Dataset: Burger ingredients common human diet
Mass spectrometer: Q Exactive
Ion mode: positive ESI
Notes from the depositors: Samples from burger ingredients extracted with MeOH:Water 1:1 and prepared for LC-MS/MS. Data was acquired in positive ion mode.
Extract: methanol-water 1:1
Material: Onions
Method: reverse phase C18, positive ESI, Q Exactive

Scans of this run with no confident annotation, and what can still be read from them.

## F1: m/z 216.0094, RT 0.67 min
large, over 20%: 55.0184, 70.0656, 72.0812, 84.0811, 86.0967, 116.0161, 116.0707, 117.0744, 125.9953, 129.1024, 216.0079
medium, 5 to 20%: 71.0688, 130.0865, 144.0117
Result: Fragments with one fitting formula: 55.0184 C3H3O+. No formula scored well. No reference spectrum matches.

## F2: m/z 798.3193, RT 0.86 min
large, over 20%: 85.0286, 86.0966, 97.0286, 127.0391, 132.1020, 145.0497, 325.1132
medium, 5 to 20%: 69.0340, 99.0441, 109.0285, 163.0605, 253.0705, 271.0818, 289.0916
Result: Fragments with one fitting formula: 163.0605 C6H11O5+, 145.0497 C6H9O4+, 132.1020 C6H14NO2+, 127.0391 C6H7O3+, 109.0285 C6H5O2+, 99.0441 C5H7O2+, 97.0286 C5H5O2+, 86.0966 C5H12N+, 85.0286 C4H5O2+, 69.0340 C4H5O+. No formula scored well. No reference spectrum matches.

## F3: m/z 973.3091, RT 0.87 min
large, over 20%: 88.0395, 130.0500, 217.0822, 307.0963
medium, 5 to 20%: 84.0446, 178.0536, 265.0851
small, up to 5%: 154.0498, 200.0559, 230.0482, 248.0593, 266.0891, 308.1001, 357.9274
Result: Fragments with one fitting formula: 130.0500 C5H8NO3+, 88.0395 C3H6NO2+, 84.0446 C4H6NO+. No formula scored well. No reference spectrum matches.

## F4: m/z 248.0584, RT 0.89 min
large, over 20%: 69.0339 [C4H5O+], 116.0166 [C4H6NOS+], 119.0163 [C4H7O2S+], 130.0500 [C5H8NO3+], 144.0116 [C5H6NO2S+]
medium, 5 to 20%: 55.0184 [C3H3O+], 73.0110 [C3H5S+], 84.0446 [C4H6NO+], 112.0394 [C5H6NO2+], 230.0483 [C9H12NO4S+]
small, up to 5%: 144.0479, 145.0515, 160.0064, 162.0221 [C5H8NO3S+]
Result: Ion formula probably C9H14NO5S+. Another ion of the same compound would help confirm this.

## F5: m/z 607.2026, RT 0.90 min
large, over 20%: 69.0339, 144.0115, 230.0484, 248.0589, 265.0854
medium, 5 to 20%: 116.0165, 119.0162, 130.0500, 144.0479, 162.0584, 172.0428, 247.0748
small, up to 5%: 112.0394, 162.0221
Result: Fragments with one fitting formula: 130.0500 C5H8NO3+, 69.0339 C4H5O+. No formula scored well. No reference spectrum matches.

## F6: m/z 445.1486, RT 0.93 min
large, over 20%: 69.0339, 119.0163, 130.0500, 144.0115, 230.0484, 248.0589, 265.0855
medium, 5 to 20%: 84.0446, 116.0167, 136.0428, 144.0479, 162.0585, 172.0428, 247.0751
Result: Losses from the precursor: C6H12O6 to 265.0855. Fragments with one fitting formula: 130.0500 C5H8NO3+, 84.0446 C4H6NO+, 69.0339 C4H5O+. No formula scored well. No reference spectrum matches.

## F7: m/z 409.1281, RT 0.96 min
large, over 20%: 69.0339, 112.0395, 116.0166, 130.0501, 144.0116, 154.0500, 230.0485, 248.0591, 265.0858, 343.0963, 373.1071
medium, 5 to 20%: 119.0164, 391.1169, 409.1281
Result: Losses from the precursor: H2O to 391.1169, 2 H2O to 373.1071. Formula candidates: C15H25N2O9S+ 0.89. The first would be C15H24N2O9S as [M+H]+. If C15H25N2O9S+: assigned ions: 391.1169 C15H23N2O8S+, 373.1071 C15H21N2O7S+, 343.0963 C14H19N2O6S+, 265.0858 C9H17N2O5S+, 248.0591 C9H14NO5S+, 230.0485 C9H12NO4S+, 154.0500 C7H8NO3+, 144.0116 C5H6NO2S+, 130.0501 C5H8NO3+, 119.0164 C4H7O2S+, 116.0166 C4H6NOS+, 112.0395 C5H6NO2+, 69.0339 C4H5O+. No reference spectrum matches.

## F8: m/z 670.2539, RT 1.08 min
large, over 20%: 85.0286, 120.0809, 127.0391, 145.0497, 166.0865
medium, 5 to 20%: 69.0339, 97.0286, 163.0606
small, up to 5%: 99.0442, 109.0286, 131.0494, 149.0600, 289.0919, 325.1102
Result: Formula candidates: C25H45NNaO18+ 0.84. The first would be C25H45NO18 as [M+Na]+. If C25H45NNaO18+: fragment formulas: 166.0865 C9H12NO2+, 163.0606 C6H11O5+, 145.0497 C6H9O4+, 127.0391 C6H7O3+, 120.0809 C8H10N+, 97.0286 C5H5O2+, 85.0286 C4H5O2+, 69.0339 C4H5O+. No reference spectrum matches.

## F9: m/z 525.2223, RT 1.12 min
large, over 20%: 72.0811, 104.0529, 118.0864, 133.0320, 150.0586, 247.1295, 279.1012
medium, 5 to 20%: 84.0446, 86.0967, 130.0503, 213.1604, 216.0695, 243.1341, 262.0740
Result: Fragments with one fitting formula: 130.0503 C5H8NO3+, 118.0864 C5H12NO2+, 86.0967 C5H12N+, 84.0446 C4H6NO+, 72.0811 C4H10N+. No formula scored well. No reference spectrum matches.

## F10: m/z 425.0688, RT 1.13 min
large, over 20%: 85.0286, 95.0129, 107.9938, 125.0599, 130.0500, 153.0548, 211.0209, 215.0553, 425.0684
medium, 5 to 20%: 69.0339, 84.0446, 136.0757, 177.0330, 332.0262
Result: Fragments with one fitting formula: 153.0548 C8H9O3+, 136.0757 C8H10NO+, 130.0500 C5H8NO3+, 125.0599 C7H9O2+, 95.0129 C5H3O2+, 85.0286 C4H5O2+, 84.0446 C4H6NO+, 69.0339 C4H5O+. Formula candidates: C14H21N2O9S2+ 0.30; C17H18ClN4O5S+ 0.08. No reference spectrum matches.

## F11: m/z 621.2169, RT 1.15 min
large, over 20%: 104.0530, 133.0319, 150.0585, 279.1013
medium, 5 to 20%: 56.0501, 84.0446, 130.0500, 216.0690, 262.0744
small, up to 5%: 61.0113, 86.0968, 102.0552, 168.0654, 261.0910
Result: Fragments with one fitting formula: 130.0500 C5H8NO3+, 84.0446 C4H6NO+, 56.0501 C3H6N+. No formula scored well. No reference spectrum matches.

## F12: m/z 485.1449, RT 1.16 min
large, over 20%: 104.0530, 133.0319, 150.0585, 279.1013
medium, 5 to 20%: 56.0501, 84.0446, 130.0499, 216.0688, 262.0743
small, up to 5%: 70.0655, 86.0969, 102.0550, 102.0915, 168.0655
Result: Fragments with one fitting formula: 130.0499 C5H8NO3+, 84.0446 C4H6NO+, 56.0501 C3H6N+. Formula candidates: C17H29N2O12S+ 0.48. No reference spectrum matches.

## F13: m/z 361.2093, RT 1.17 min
large, over 20%: 72.0812 [C4H10N+], 159.1130 [C7H15N2O2+], 175.1079 [C7H15N2O3+], 187.1079 [C8H15N2O3+]
medium, 5 to 20%: 86.0966 [C5H12N+], 169.0973 [C8H13N2O2+], 185.1650 [C10H21N2O+], 186.1685, 262.1398 [C10H20N3O5+], 268.1660 [C13H22N3O3+]
small, up to 5%: 55.0548, 87.0999, 170.0926 [C7H12N3O2+], 214.1635
Result: Ion formula probably C15H29N4O6+.

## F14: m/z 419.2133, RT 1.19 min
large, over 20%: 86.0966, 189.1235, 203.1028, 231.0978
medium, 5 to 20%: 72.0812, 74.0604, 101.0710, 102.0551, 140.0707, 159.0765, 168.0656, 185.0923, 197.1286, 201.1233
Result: Fragments with one fitting formula: 168.0656 C8H10NO3+, 159.0765 C6H11N2O3+, 140.0707 C7H10NO2+, 102.0551 C4H8NO2+, 101.0710 C4H9N2O+, 86.0966 C5H12N+, 74.0604 C3H8NO+, 72.0812 C4H10N+. Formula candidates: C17H31N4O8+ 0.24. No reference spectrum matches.

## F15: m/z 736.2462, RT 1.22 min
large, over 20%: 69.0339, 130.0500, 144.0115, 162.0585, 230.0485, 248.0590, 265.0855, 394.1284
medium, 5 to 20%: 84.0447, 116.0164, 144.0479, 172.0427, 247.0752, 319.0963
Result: Fragments with one fitting formula: 130.0500 C5H8NO3+, 84.0447 C4H6NO+, 69.0339 C4H5O+. No formula scored well. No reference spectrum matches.
